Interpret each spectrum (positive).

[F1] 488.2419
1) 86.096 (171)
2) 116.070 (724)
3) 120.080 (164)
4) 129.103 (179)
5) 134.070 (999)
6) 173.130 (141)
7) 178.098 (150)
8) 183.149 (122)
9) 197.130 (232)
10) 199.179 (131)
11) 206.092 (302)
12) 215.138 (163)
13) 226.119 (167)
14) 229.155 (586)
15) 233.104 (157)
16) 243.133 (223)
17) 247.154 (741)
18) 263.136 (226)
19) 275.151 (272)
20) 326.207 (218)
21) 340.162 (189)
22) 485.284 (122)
Small ions: 116.070 C5H10NO2+, 86.096 C5H12N+. Commonly read as 86.096 (leucine or isoleucine immonium), though other structures fit. Formula: undetermined. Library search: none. RT 3.8 min.

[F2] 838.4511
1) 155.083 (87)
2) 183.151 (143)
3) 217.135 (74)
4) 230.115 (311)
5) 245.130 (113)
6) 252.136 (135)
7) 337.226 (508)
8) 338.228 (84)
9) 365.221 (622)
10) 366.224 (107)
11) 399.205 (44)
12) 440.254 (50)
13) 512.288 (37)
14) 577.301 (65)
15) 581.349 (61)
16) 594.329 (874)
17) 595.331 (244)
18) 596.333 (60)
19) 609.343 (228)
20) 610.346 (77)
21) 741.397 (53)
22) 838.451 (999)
[M+H]+ of C41H59N9O10; a weak lead is CCC(C)C(NC(=O)C1CCCN1C(=O)CNC(=O)C1CCCN1C(=O)C(Cc1ccccc1)NC(=O)C1CCCN1)C(=O)N1CCCC1C(=O)NC(CC(N)=O)C(=O)O or something close to it. Likely class: Peptidomimetics. Confidence 0.52. RT 3.5 min.
Peaks:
  155.083 C7H11N2O2+
  183.151 C10H19N2O+
  217.135 C13H17N2O+
  741.397 C36H53N8O9+ (loss of C5H7NO)
  838.451 precursor
Chance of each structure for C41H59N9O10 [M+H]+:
  52% CCC(C)C(NC(=O)C1CCCN1C(=O)CNC(=O)C1CCCN1C(=O)C(Cc1ccccc1)NC(=O)C1CCCN1)C(=O)N1CCCC1C(=O)NC(CC(N)=O)C(=O)O
  5% CC(C)CC(NC(=O)C1CCCN1C(=O)CNC(=O)C1CCCN1C(=O)C(Cc1ccccc1)NC(=O)C1CCCN1)C(=O)N1CCCC1C(=O)NC(CC(N)=O)C(=O)O (in silico)
  43% not listed

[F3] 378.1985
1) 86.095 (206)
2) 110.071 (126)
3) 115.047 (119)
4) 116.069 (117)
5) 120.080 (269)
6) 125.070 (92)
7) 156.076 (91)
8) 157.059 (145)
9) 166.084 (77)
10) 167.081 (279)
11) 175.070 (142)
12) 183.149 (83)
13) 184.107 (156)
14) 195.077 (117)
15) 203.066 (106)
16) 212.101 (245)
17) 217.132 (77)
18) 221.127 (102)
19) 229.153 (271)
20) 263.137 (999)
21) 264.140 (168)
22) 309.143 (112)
Small ions: 116.069 C5H10NO2+, 86.095 C5H12N+. Commonly read as 86.095 (leucine or isoleucine immonium), though other structures fit. Formula: undetermined. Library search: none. RT 3.4 min.

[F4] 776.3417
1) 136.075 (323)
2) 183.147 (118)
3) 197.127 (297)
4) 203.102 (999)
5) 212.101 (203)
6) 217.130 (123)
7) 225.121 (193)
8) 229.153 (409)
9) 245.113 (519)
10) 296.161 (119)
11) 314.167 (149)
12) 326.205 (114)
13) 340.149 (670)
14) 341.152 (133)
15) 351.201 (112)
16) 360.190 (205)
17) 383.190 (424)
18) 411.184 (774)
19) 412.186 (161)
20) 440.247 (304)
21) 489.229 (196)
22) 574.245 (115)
Ion C35H50N7O13+, likely [M+H]+ of C35H49N7O13; structure open. Confidence 0.89. RT 3.4 min.
Peaks:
  197.127 C10H17N2O2+
  217.130 C8H17N4O3+
  229.153 C11H21N2O3+

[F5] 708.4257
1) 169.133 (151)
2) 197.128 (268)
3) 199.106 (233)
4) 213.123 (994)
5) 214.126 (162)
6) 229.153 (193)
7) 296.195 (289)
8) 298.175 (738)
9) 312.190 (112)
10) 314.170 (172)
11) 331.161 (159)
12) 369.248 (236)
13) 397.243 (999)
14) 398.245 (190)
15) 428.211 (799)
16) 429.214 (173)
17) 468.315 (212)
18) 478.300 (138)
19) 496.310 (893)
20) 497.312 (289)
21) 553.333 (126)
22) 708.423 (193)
Likely CC(C)C(NC(=O)C(NC(=O)C1CCCN1C(=O)C(N)C(C)O)C(C)C)C(=O)NC(C(=O)N1CCCC1C(=O)N1CCCC1C(=O)O)C(C)C or a close isomer (C34H57N7O9, [M+H]+). Likely class: Polypeptides. Confidence 0.76. RT 3.3 min.
Peaks:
  169.133 C9H17N2O+
  197.128 C10H17N2O2+
  213.123 C10H17N2O3+
  229.153 C11H21N2O3+
  708.423 precursor
Chance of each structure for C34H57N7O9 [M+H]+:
  76% CC(C)C(NC(=O)C(NC(=O)C1CCCN1C(=O)C(N)C(C)O)C(C)C)C(=O)NC(C(=O)N1CCCC1C(=O)N1CCCC1C(=O)O)C(C)C
  24% not listed

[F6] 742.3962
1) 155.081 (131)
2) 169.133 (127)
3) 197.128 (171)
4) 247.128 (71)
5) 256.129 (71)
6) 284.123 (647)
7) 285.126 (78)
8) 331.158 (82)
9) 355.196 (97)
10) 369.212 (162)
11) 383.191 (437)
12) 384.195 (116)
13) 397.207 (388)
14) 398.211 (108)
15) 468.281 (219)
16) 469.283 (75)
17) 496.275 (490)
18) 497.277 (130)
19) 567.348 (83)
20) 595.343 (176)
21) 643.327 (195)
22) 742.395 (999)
[M+H]+ of C33H55N7O12; a weak lead is CCC(C)C(NC(=O)C(CCC(=O)O)NC(=O)CNC(=O)C1CCCN1C(=O)C(N)C(C)C)C(=O)NC(C(=O)NC(CCC(=O)O)C(=O)O)C(C)C or something close to it. Confidence 0.62. RT 3.1 min.
Peaks:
  155.081 C7H11N2O2+
  169.133 C9H17N2O+
  197.128 C10H17N2O2+
  643.327 C28H47N6O11+ (loss of C5H9NO)
  742.395 precursor
Chance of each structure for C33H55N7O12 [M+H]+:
  62% CCC(C)C(NC(=O)C(CCC(=O)O)NC(=O)CNC(=O)C1CCCN1C(=O)C(N)C(C)C)C(=O)NC(C(=O)NC(CCC(=O)O)C(=O)O)C(C)C
  3% CC(C)CC(NC(=O)C(CCC(=O)O)NC(=O)CNC(=O)C1CCCN1C(=O)C(N)C(C)C)C(=O)NC(C(=O)NC(CCC(=O)O)C(=O)O)C(C)C (in silico)
  35% not listed

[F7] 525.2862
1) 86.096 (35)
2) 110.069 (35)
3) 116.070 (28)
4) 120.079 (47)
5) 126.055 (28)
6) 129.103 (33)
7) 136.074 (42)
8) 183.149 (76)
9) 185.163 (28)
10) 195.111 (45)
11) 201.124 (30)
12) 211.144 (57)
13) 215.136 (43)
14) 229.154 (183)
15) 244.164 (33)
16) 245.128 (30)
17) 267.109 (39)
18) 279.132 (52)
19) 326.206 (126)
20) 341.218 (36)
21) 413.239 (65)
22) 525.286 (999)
Small ions: 116.070 C5H10NO2+, 86.096 C5H12N+. Commonly read as 86.096 (leucine or isoleucine immonium), though other structures fit. Formula: undetermined. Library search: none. RT 3.3 min.

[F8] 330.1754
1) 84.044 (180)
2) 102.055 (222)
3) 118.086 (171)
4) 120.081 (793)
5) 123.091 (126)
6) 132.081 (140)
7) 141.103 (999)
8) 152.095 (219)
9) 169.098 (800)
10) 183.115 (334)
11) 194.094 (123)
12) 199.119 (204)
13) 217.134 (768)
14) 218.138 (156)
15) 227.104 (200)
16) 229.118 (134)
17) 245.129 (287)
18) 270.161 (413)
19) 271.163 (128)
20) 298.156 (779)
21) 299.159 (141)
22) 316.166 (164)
Small ions: 118.086 C5H12NO2+, 102.055 C4H8NO2+. Formula: undetermined. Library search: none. RT 3.6 min.

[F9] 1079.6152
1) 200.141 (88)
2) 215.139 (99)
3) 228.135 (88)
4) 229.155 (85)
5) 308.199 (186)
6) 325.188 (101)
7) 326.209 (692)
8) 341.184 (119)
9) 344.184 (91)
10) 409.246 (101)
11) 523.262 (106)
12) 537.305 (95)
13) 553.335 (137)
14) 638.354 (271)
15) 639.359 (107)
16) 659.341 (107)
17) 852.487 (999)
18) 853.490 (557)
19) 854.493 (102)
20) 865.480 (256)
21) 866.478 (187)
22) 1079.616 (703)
Ion C49H83N12O15+, likely [M+H]+ of C49H82N12O15; structure open. Confidence 0.86. RT 3.6 min.
Peaks:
  215.139 C10H19N2O3+
  228.135 C10H18N3O3+
  1079.616 precursor
Chance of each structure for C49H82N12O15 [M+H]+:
  21% CCC(C)C(NC(=O)C(N)CC(N)=O)C(=O)N1CCCC1C(=O)N1CCCC1C(=O)NC(CC(C)C)C(=O)NC(C(=O)NC(CCC(N)=O)C(=O)NC(C(=O)N1CCCC1C(=O)NC(C(=O)O)C(C)C)C(C)O)C(C)O
  79% not listed

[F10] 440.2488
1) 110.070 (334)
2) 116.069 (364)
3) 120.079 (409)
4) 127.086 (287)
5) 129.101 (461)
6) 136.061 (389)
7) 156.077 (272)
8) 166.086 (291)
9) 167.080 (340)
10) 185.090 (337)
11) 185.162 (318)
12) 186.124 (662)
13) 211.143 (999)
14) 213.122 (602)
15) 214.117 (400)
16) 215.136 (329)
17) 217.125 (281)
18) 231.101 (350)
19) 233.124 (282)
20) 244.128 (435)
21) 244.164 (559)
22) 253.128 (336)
Ion C20H34N5O6+, likely [M+H]+ of C20H33N5O6; structure open. This scan alone may not settle the call. Confidence 0.86. RT 3.2 min.
Peaks:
  110.070 C5H8N3+
  120.079 C8H10N+
  127.086 C6H11N2O+
  156.077 C6H10N3O2+
  166.086 C9H12NO2+
  186.124 C8H16N3O2+
  211.143 C11H19N2O2+
  213.122 C10H17N2O3+
  217.125 C14H17O2+
  231.101 C14H15O3+
  233.124 C8H17N4O4+
  244.164 C11H22N3O3+ (loss of C9H12N2O3)
  253.128 C11H17N4O3+ (loss of C9H17NO3)
Chance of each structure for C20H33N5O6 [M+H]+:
  7% CCC(C)C(NC(=O)C1CCCN1C(=O)C1CCCN1C(=O)C(N)CC(N)=O)C(=O)O (in silico)
  5% CC(C)CC(NC(=O)C1CCCN1C(=O)C1CCCN1C(=O)C(N)CC(N)=O)C(=O)O (in silico)
  88% not listed

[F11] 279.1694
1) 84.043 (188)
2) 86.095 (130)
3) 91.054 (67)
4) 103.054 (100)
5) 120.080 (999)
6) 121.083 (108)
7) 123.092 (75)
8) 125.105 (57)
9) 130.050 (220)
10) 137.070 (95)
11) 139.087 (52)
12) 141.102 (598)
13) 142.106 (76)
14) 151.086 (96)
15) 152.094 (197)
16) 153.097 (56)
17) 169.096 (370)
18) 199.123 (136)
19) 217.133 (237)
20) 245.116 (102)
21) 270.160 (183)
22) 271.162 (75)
[M+H]+ of C15H22N2O3; a weak lead is 2-[[(2S)-2-amino-3-phenylpropanoyl]amino]hexanoic acid, CCCCC(NC(=O)C(N)Cc1ccccc1)C(=O)O or something close to it. Likely class: Carboxylic acids and derivatives. This scan alone may not settle the call. Confidence 0.52. RT 3.1 min.
Peaks:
  84.043 C4H6NO+ (loss of C11H17NO2)
  86.095 C5H12N+ (loss of C10H11NO3)
  91.054 C7H7+ (loss of C8H16N2O3)
  103.054 C8H7+ (loss of C7H16N2O3)
  120.080 C8H10N+ (loss of C7H13NO3)
  123.092 C7H11N2+ (loss of C8H12O3)
  130.050 C5H8NO3+ (loss of C10H15N)
  137.070 C7H9N2O+ (loss of C8H14O2)
  139.087 C7H11N2O+ (loss of C8H12O2)
  141.102 C7H13N2O+ (loss of C8H10O2)
  151.086 C8H11N2O+ (loss of C7H12O2)
  169.096 C8H13N2O2+ (loss of C7H10O)
  199.123 C13H15N2+ (loss of C2H8O3)
  217.133 C13H17N2O+ (loss of C2H6O2)

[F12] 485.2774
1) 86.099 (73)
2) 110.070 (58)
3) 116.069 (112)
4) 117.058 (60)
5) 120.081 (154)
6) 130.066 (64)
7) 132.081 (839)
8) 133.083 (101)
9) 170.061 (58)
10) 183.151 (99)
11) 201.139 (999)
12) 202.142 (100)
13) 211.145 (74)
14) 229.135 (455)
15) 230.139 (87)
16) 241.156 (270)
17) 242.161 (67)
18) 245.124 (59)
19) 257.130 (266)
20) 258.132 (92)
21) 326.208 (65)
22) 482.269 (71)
Ion formula probably C26H37N4O5+. Confidence 0.59. RT 4.0 min.
Peaks:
  110.070 C5H8N3+
  120.081 C8H10N+
  130.066 C9H8N+
  132.081 C9H10N+
  170.061 C11H8NO+
  183.151 C10H19N2O+
  201.139 C13H17N2+
  211.145 C11H19N2O2+
  229.135 C14H17N2O+
  241.156 C12H21N2O3+
  245.124 C9H17N4O4+

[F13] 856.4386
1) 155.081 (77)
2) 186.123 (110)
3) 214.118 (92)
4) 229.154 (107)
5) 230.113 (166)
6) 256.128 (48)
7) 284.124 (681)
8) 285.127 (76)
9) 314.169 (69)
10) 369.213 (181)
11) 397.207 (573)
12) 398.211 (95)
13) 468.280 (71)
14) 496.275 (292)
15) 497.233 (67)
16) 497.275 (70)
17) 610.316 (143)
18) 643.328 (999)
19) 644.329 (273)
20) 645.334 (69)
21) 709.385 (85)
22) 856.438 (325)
Ion C37H62N9O14+, likely [M+H]+ of C37H61N9O14; structure open. Confidence 0.84. RT 3.2 min.
Chance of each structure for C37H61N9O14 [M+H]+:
  7% CCC(C)C(NC(=O)C(CCC(=O)O)NC(=O)CNC(=O)C1CCCN1C(=O)C(NC(=O)C(N)CC(N)=O)C(C)C)C(=O)NC(C(=O)NC(CCC(=O)O)C(=O)O)C(C)C (in silico)
  4% CC(C)CC(NC(=O)C(CCC(=O)O)NC(=O)CNC(=O)C1CCCN1C(=O)C(NC(=O)C(N)CC(N)=O)C(C)C)C(=O)NC(C(=O)NC(CCC(=O)O)C(=O)O)C(C)C (in silico)
  89% not listed

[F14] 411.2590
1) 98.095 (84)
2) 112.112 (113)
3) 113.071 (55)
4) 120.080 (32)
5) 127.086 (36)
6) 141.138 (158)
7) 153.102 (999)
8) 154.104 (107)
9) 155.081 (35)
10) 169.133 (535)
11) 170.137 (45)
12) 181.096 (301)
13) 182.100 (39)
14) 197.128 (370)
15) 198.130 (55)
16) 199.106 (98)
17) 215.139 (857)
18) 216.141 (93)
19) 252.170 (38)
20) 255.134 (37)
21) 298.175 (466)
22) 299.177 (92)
Ion C20H35N4O5+, likely [M+H]+ of C20H34N4O5; structure open. Confidence 0.87. RT 3.1 min.
Peaks:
  98.095 C6H12N+
  112.112 C7H14N+
  113.071 C5H9N2O+
  141.138 C8H17N2+
  153.102 C8H13N2O+
  169.133 C9H17N2O+
  181.096 C9H13N2O2+
  197.128 C10H17N2O2+
  215.139 C10H19N2O3+ (loss of C10H16N2O2)
  298.175 C14H24N3O4+ (loss of C6H11NO)

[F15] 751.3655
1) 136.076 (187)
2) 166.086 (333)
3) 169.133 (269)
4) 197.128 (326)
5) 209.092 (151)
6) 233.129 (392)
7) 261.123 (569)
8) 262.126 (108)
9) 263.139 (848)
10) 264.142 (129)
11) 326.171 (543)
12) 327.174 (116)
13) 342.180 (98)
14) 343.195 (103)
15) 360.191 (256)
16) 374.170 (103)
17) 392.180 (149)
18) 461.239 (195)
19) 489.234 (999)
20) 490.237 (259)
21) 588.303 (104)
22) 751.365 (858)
Likely CC(C)C(NC(=O)C1CCCN1C(=O)C(N)Cc1ccc(O)cc1)C(=O)NC(CCC(=O)O)C(=O)N1CCCC1C(=O)NC(Cc1ccccc1)C(=O)O or a close isomer (C38H50N6O10, [M+H]+). Likely class: Carboxylic acids and derivatives. Confidence 0.78. RT 3.6 min.
Peaks:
  136.076 C8H10NO+
  166.086 C9H12NO2+
  169.133 C9H17N2O+
  197.128 C10H17N2O2+
  209.092 C10H13N2O3+
  233.129 C13H17N2O2+
  261.123 C14H17N2O3+
  263.139 C14H19N2O3+
  751.365 precursor
Chance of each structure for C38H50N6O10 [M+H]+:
  78% CC(C)C(NC(=O)C1CCCN1C(=O)C(N)Cc1ccc(O)cc1)C(=O)NC(CCC(=O)O)C(=O)N1CCCC1C(=O)NC(Cc1ccccc1)C(=O)O
  22% not listed

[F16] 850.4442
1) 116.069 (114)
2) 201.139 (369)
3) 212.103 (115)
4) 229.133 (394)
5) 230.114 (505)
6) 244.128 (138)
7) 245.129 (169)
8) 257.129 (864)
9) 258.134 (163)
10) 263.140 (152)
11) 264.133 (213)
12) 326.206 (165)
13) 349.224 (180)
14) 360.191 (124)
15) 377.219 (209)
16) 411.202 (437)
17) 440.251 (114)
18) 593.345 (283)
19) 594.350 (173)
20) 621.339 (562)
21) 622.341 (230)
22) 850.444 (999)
Ion formula probably C42H60N9O10+. Confidence 0.59. RT 3.7 min.
Peaks:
  201.139 C13H17N2+
  229.133 C14H17N2O+
  263.140 C14H19N2O3+
  850.444 precursor

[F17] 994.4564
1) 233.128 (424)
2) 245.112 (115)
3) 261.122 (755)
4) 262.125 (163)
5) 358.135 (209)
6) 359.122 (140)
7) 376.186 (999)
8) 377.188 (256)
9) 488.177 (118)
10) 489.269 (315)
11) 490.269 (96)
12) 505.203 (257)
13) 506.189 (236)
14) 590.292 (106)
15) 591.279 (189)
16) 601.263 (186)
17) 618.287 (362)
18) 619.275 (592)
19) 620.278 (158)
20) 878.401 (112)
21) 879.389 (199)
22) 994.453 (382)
Ion formula probably C47H64N9O15+. Confidence 0.61. RT 3.9 min.

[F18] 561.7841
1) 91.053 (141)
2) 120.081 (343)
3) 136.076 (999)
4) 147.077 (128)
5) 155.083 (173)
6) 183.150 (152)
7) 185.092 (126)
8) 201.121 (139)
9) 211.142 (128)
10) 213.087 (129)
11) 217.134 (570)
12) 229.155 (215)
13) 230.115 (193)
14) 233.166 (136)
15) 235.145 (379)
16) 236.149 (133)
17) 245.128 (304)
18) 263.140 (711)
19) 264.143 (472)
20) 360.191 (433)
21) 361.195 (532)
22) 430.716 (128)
Formula: undetermined. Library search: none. RT 3.9 min.

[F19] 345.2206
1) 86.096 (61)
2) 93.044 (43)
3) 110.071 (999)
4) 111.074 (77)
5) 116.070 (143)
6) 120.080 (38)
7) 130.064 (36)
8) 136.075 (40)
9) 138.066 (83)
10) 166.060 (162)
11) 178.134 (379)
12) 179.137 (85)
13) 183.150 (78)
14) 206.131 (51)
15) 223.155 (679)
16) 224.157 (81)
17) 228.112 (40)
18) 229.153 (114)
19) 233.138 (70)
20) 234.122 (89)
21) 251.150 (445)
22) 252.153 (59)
Probably not a sample metabolite as such: magnesium adduct ion, MgC13H34N2O5Na+. Confidence 0.51. RT 3.8 min.

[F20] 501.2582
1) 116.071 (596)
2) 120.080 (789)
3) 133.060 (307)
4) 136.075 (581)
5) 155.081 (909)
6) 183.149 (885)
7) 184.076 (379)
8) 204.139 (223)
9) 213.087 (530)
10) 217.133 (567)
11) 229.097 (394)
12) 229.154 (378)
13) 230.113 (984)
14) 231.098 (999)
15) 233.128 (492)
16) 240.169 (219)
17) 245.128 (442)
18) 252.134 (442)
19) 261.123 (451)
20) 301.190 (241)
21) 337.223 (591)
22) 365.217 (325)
Small ions: 116.071 C5H10NO2+. Formula: undetermined. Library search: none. RT 3.8 min.

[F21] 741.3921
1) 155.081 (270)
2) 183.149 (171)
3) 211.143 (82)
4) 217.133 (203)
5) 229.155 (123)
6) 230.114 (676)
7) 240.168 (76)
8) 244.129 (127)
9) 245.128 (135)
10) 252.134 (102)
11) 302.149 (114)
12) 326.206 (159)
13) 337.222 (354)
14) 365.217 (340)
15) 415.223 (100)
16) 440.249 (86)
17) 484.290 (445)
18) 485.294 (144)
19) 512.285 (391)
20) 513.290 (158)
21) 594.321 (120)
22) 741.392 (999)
[M+H]+ of C36H52N8O9; a weak lead is CCC(C)C(NC(=O)C1CCCN1C(=O)CNC(=O)C1CCCN1C(=O)C(N)Cc1ccccc1)C(=O)N1CCCC1C(=O)NC(CC(N)=O)C(=O)O or something close to it. Confidence 0.53. RT 3.4 min.
Peaks:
  155.081 C7H11N2O2+
  183.149 C10H19N2O+
  217.133 C13H17N2O+
  240.168 C7H22N5O4+
  252.134 C12H18N3O3+
  741.392 precursor
Chance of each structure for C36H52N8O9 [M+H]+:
  53% CCC(C)C(NC(=O)C1CCCN1C(=O)CNC(=O)C1CCCN1C(=O)C(N)Cc1ccccc1)C(=O)N1CCCC1C(=O)NC(CC(N)=O)C(=O)O
  3% CC(C)CC(NC(=O)C1CCCN1C(=O)CNC(=O)C1CCCN1C(=O)C(N)Cc1ccccc1)C(=O)N1CCCC1C(=O)NC(CC(N)=O)C(=O)O (in silico)
  44% not listed

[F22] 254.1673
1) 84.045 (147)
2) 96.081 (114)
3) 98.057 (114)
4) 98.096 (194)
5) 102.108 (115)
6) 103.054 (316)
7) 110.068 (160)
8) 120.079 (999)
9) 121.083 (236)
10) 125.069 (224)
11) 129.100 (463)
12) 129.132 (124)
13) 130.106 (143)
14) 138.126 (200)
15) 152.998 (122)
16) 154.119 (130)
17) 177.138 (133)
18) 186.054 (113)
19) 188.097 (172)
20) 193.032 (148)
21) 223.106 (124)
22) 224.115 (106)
Small ions: 98.096 C6H12N+. Formula: undetermined. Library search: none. RT 3.3 min.

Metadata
Source given for the study: environmental samples
Acquired on: maXis
Preparation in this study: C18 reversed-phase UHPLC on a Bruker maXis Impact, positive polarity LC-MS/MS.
Setting: cave
Material: bacterial isolate
Title: Cave Bacteria Metabolic Profiling
